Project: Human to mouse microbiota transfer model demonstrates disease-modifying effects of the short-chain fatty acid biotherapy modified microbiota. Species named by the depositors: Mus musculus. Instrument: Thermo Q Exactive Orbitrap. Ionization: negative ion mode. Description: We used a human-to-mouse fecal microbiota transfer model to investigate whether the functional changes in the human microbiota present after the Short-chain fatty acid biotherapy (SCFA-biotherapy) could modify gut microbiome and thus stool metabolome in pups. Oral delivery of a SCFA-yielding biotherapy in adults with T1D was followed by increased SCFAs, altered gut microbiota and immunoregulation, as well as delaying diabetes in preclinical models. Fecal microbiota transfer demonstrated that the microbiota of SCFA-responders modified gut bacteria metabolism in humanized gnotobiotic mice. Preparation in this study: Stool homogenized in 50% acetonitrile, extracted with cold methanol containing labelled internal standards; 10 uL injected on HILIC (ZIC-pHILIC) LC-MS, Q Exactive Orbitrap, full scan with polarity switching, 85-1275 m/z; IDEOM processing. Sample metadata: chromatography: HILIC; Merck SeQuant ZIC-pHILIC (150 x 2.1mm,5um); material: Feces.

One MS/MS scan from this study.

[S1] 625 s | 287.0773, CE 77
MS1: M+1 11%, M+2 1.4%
strong (>30%): 71.0136 [C3H3O2-] 75.0085 [C2H3O3-] 85.0294 [C4H5O2-] 87.0087 [C3H3O3-] 96.0454 125.0243 [C6H5O3-] 142.0508 166.0509
medium (5-30%): 59.0135 [C2H3O2-] 79.9572
-> Ion formula probably C12H15O8-.
